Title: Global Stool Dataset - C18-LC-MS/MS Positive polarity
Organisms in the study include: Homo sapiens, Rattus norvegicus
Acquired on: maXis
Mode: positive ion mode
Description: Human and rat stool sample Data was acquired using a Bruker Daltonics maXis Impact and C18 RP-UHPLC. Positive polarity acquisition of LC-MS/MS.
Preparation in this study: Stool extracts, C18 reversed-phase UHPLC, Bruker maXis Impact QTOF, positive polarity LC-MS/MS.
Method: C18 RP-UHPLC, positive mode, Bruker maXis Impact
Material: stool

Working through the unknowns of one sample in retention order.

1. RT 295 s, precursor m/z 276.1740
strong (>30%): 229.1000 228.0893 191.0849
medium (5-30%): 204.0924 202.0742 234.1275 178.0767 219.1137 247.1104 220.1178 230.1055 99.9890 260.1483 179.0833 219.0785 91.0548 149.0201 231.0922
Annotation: C20H22N+; most likely C20H21N as [M+H]+. No structure assigned. Some main peaks are unassigned, so the spectrum may be mixed.

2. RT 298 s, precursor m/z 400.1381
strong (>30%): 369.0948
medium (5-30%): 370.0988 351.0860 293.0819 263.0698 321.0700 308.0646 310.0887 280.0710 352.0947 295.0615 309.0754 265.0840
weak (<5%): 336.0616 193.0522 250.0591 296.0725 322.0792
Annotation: Probably not a sample metabolite as such: iron adduct ion, FeC14H32O9+.

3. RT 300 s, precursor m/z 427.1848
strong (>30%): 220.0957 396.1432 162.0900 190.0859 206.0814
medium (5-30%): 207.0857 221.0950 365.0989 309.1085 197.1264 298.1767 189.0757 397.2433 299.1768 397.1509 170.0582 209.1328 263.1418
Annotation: Neutral losses: CH5N to 396.1432. No confident formula. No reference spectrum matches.

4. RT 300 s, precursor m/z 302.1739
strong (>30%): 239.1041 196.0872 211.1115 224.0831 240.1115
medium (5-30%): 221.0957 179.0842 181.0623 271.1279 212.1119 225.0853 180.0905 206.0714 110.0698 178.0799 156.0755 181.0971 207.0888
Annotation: Tentative composition C18H24NO3+. Some main peaks are unassigned, so the spectrum may be mixed.

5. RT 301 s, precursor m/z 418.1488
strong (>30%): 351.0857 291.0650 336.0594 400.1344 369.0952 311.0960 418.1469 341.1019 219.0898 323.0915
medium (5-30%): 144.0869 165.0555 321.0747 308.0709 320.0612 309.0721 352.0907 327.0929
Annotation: Ranked ion formulas (unconfirmed): C19H25NNaO8+, score 0.22. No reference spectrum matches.

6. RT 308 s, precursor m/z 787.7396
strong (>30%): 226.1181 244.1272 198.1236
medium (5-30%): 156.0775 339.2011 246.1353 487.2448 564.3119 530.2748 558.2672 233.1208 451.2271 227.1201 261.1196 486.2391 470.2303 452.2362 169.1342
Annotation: Small ions: 169.1342 C9H17N2O+. No confident formula. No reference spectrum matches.

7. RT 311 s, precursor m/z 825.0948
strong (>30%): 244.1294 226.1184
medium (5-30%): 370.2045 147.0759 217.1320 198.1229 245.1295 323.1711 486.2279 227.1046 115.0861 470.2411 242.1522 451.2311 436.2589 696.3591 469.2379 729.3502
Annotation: Small ions: 115.0861 C5H11N2O+. No confident formula. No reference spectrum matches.

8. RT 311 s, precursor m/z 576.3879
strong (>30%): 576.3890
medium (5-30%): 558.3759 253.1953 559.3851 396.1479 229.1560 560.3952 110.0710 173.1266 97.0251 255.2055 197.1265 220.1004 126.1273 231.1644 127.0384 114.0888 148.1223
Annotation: Tentative composition C33H54NO7+.

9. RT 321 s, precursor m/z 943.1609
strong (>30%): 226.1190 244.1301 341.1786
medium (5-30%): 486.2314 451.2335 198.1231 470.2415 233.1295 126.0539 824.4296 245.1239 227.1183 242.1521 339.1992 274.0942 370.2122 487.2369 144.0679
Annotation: No confident formula. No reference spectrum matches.

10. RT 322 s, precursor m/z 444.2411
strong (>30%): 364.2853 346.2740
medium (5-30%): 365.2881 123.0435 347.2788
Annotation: Tentative composition C22H38NO6S+.
Peak formulas, by exact mass: 364.2853 C22H38NO3+ (SO3 lost); 346.2740 C22H36NO2+ (H2O4S lost); 123.0435 C7H7O2+

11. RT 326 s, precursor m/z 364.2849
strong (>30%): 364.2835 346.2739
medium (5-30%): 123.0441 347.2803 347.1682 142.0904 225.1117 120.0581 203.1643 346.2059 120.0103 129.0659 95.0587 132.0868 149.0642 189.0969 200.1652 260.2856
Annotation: C22H38NO3+; most likely C22H37NO3 as [M+H]+. No structure assigned.

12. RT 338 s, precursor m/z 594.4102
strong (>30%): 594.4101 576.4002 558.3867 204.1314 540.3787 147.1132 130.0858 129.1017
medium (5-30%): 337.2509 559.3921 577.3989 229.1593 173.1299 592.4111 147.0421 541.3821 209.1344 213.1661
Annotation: [M+H]+ of C32H55N3O7; a weak lead is CC(CCC(=O)NCC(=O)NC(CCCCN)C(=O)O)C1CCC2C3C(O)CC4CC(O)CCC4(C)C3CC(O)C12C or something close to it. Class: Steroids and steroid derivatives.
Peak formulas, by exact mass: 594.4101 C32H56N3O7+ (precursor); 576.4002 C32H54N3O6+ (H2O lost); 558.3867 C32H52N3O5+ (2 H2O lost); 540.3787 C32H50N3O4+ (3 H2O lost); 229.1593 C16H21O+; 147.1132 C6H15N2O2+; 147.0421 C7H5N3O+•; 130.0858 C6H12NO2+; 129.1017 C6H13N2O+
Candidates for C32H55N3O7 [M+H]+, with the chance of each: CC(CCC(=O)NCC(=O)NC(CCCCN)C(=O)O)C1CCC2C3C(O)CC4CC(O)CCC4(C)C3CC(O)C12C: 0.52; CC(CCC(=O)NCC(=O)NCCCCC(N)C(=O)O)C1CCC2C3C(O)CC4CC(O)CCC4(C)C3CC(O)C12C: 0.15; not listed: 0.33

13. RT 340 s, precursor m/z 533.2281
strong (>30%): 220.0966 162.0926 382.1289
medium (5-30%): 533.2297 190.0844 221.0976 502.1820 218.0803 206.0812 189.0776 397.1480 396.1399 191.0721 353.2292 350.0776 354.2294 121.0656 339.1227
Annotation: Tentative composition C30H33N2O7+.
Peak formulas, by exact mass: 533.2297 C30H33N2O7+ (precursor); 502.1820 C29H28NO7+ (CH5N lost); 397.1480 C29H19NO+•; 382.1289 C21H20NO6+; 350.0776 C20H14O6+•; 339.1227 C20H19O5+; 220.0966 C12H14NO3+; 218.0803 C12H12NO3+; 206.0812 C11H12NO3+; 191.0721 C14H9N+•; 189.0776 C11H11NO2+•; 121.0656 C8H9O+
Candidates for C30H32N2O7 [M+H]+, with the chance of each: COc1ccc(CN2C(=O)c3c(ccc(OC)c3OC)C2C2c3c(cc4c(c3OC)OCO4)CCN2C)cc1: 0.19; not listed: 0.81

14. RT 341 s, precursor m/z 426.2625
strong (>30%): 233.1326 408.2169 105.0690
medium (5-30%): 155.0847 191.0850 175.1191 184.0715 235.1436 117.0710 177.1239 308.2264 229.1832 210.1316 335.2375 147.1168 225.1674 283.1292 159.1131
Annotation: Small ions: 155.0847 C12H11+, 147.1168 C11H15+. No confident formula. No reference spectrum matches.

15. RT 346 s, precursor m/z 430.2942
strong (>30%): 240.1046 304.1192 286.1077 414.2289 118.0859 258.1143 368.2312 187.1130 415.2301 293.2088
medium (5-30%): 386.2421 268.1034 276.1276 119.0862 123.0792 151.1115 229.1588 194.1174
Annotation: Tentative composition C26H40NO4+. The call may need more than this one scan. Some main peaks are unassigned, so the spectrum may be mixed.
